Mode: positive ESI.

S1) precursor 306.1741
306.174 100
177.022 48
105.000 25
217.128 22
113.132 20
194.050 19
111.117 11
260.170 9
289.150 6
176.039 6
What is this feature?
Likely formula C14H27NO4S ([M+H]+, ion C14H28NO4S+). This scan alone may not settle the call. (p = 0.76). RT = 5.9 min.
Peak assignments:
306.174 C14H28NO4S+ (precursor)
260.170 C13H26NO2S+ loss of CH2O2
177.022 C6H9O4S+
176.039 C6H10NO3S+
113.132 C8H17+
111.117 C8H15+
105.000 C3H5O2S+

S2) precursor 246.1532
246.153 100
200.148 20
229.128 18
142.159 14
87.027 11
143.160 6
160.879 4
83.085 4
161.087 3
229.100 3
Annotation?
Best ion formula, uncertain: C12H24NO2S+. This scan alone may not settle the call. RT = 5.9 min

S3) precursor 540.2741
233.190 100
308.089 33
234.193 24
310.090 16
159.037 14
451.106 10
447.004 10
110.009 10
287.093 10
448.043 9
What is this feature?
Likely formula C26H41N3O7S ([M+H]+, ion C26H42N3O7S+). This scan alone may not settle the call. (p = 0.89). RT = 6.1 min.
Peak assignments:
310.090 C14H16NO7+
233.190 C16H25O+
110.009 CH4NO5+

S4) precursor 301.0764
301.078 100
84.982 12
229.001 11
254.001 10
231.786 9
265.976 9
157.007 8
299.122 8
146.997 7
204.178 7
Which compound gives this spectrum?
Composition C18H15NaOP+; not identified further. Another ion of the same compound would help confirm this. RT = 6.3 min

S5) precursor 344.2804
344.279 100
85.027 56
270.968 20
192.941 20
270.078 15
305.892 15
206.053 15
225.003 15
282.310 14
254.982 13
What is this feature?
Best ion formula, uncertain: C19H38NO4+. Much of the strong signal is not assigned to this ion. RT = 7.1 min

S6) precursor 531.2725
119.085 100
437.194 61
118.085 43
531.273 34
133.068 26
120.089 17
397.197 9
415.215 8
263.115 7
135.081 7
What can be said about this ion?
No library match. Formula: undetermined. Fragments with one fitting formula: 135.081 C9H11O+, 119.085 C9H11+, 118.085 C5H12NO2+. RT = 7.4 min

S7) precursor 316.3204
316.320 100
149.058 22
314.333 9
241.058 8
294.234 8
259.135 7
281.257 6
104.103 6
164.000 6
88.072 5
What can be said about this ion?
Best ion formula, uncertain: C19H42NO2+. This scan alone may not settle the call. RT = 7.5 min

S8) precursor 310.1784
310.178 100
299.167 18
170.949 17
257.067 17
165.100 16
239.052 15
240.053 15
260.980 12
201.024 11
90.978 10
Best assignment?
Best ion formula, uncertain: C18H25NNaO2+. Another ion of the same compound would help confirm this. Much of the strong signal is not assigned to this ion. RT = 7.6 min

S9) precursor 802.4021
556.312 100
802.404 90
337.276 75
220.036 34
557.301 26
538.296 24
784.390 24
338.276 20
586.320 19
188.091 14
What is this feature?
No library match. Formula: undetermined. Precursor loses H2O to 784.390. RT = 7.6 min

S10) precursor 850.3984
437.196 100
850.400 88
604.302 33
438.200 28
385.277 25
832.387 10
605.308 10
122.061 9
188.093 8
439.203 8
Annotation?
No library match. Formula: undetermined. Precursor loses H2O to 832.387. Fragments with one fitting formula: 122.061 C7H8NO+. RT = 7.6 min

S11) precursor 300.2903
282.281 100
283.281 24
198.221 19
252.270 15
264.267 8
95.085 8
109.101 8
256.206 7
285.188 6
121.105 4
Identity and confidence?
Likely formula C18H37NO2 ([M+H]+, ion C18H38NO2+). (p = 0.84). RT = 7.8 min.
Peak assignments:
282.281 C18H36NO+ loss of H2O
264.267 C18H34N+ loss of 2 H2O
252.270 C17H34N+ loss of CH4O2
198.221 C13H28N+
109.101 C8H13+
95.085 C7H11+

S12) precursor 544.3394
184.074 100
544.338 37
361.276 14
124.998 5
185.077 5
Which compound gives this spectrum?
Likely formula C28H50NO7P ([M+H]+, ion C28H51NO7P+). (p = 0.93). RT = 8.0 min.
Peak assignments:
544.338 C28H51NO7P+ (precursor)
361.276 C23H37O3+
184.074 C5H15NO4P+

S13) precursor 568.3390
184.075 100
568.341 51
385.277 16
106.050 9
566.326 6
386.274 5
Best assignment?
Likely formula C30H50NO7P ([M+H]+, ion C30H51NO7P+). Class: Glycerophospholipids. (p = 0.85). RT = 8.0 min.
Peak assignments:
568.341 C30H51NO7P+ (precursor)
106.050 C3H8NO3+

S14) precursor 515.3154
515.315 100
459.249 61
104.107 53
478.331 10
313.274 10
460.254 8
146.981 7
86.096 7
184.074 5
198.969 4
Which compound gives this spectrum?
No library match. Formula: undetermined. Precursor loses C4H8 to 459.249. Fragments with one fitting formula: 104.107 C5H14NO+, 86.096 C5H12N+. Possible markers: 104.107 (choline). RT = 8.3 min

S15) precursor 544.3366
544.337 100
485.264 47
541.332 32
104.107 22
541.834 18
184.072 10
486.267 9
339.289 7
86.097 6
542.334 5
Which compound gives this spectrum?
Likely formula C26H52NO7P ([M+Na]+, ion C26H52NNaO7P+). Class: Glycerophospholipids. (p = 0.95). RT = 8.5 min.
Peak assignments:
544.337 C26H52NNaO7P+ (precursor)
485.264 C23H43NaO7P+ loss of C3H9N
104.107 C5H14NO+
86.097 C5H12N+

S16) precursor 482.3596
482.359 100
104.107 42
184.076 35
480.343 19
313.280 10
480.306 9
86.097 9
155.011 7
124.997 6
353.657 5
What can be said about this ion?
Composition C24H53NO6P+; not identified further. This scan alone may not settle the call. RT = 8.5 min

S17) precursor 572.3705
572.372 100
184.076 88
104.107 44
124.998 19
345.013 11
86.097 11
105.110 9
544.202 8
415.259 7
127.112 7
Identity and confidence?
Tentatively the lipid LPC 22:4 (C30H54NO7P, [M+H]+). (p = 0.58). RT = 8.6 min.
Peak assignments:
572.372 C30H55NO7P+ (precursor)
415.259 C22H40O5P+
184.076 C12H10NO+
127.112 C8H15O+
104.107 C5H14NO+
86.097 C5H12N+

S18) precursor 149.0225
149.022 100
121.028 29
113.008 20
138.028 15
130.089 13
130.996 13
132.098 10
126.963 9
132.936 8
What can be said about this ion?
Best ion formula, uncertain: C8H5O3+. May be an in-source fragment. RT = 8.7 min

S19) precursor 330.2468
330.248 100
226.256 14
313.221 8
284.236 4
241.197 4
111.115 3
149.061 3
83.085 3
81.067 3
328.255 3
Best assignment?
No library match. Formula: undetermined. Precursor loses NH3 to 313.221. Fragments with one fitting formula: 83.085 C6H11+. RT = 8.8 min

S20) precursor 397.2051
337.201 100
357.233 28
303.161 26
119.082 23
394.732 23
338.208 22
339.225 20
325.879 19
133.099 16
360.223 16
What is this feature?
Best ion formula, uncertain: C24H29O5+. This scan alone may not settle the call. Much of the strong signal is not assigned to this ion. RT = 8.9 min

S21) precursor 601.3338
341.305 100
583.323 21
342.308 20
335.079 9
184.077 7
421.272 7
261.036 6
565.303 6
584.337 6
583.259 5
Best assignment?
Tentatively the lipid LPI 18:0 (C27H53O12P, [M+H]+). (p = 0.52). RT = 8.9 min.
Peak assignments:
583.323 C27H52O11P+ loss of H2O
421.272 C21H42O6P+
341.305 C21H41O3+
261.036 C6H14O9P+

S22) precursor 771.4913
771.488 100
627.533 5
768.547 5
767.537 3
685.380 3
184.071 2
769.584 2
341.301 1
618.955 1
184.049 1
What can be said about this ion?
Best ion formula, uncertain: C40H72N2O10P+. RT = 9.0 min

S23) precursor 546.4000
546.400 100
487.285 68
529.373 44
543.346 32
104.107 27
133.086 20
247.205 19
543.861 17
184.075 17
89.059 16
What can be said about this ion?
Composition C29H56NO8+; not identified further. This scan alone may not settle the call. RT = 9.1 min

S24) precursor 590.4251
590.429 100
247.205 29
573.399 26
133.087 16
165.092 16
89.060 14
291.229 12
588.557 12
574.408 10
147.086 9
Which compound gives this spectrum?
Best ion formula, uncertain: C31H60NO9+. RT = 9.1 min

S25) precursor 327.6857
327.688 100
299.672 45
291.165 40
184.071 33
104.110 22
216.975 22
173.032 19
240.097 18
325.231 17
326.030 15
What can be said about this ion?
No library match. Formula: undetermined. RT = 9.1 min

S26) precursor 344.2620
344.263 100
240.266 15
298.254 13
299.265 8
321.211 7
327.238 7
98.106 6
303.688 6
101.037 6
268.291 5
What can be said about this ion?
Best ion formula, uncertain: C19H38NO2S+. RT = 9.2 min

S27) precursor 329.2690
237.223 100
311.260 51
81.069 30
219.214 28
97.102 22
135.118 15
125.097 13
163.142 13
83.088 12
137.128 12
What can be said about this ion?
Composition C19H37O4+; not identified further. RT = 9.4 min

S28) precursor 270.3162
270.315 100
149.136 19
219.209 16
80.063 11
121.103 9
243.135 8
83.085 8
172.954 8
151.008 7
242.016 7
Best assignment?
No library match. Formula: undetermined. RT = 9.6 min

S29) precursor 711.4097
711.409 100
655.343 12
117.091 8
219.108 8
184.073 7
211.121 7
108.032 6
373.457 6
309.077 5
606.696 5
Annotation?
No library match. Formula: undetermined. Precursor loses C4H8 to 655.343. RT = 9.9 min

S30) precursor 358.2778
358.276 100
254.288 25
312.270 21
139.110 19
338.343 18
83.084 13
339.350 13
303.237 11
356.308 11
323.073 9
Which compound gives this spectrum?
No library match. Formula: undetermined. Precursor loses CH2O2 to 312.270. Fragments with one fitting formula: 83.084 C6H11+. RT = 10.0 min

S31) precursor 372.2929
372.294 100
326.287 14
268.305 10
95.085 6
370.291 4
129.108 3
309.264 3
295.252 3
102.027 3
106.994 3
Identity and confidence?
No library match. Formula: undetermined. Precursor loses CH2O2 to 326.287. RT = 10.3 min

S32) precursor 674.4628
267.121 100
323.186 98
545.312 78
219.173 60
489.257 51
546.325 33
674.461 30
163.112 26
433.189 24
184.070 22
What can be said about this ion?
[M+NH4]+ of C39H60O8; a weak lead is CC(C)(C)c1cc(CCC(=O)OCC(CO)(CO)COC(=O)CCc2cc(C(C)(C)C)c(O)c(C(C)(C)C)c2)cc(C(C)(C)C)c1O or something close to it. (p = 0.51). RT = 10.4 min.
Chance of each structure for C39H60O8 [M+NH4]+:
CC(C)(C)c1cc(CCC(=O)OCC(CO)(CO)COC(=O)CCc2cc(C(C)(C)C)c(O)c(C(C)(C)C)c2)cc(C(C)(C)C)c1O 28%
something else 72%
Peak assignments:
674.461 C39H64NO8+ (precursor)
545.312 C31H45O8+
323.186 C18H27O5+
267.121 C14H19O5+
219.173 C15H23O+
163.112 C11H15O+

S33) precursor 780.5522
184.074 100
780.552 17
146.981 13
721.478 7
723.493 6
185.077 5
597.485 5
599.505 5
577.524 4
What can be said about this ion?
Best ion formula, uncertain: C42H80NNaO8P+. Class: Glycerophospholipids. (p = 0.62). RT = 10.7 min.
Peak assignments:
780.552 C42H80NNaO8P+ (precursor)
723.493 C39H73NaO8P+ loss of C3H7N
721.478 C39H71NaO8P+ loss of C3H9N
146.981 C2H5NaO4P+

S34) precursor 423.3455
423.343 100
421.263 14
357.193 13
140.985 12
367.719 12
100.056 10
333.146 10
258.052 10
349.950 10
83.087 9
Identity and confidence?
Best ion formula, uncertain: C24H48NaO4+. Another ion of the same compound would help confirm this. RT = 11.0 min

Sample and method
Species: Mus musculus
MS platform: Bruker impact HD (Q-TOF)
Preparation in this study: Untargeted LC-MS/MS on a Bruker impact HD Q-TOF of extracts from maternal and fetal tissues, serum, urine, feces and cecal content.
Material: fetal liver
Time: embryonic day 17.5
Project: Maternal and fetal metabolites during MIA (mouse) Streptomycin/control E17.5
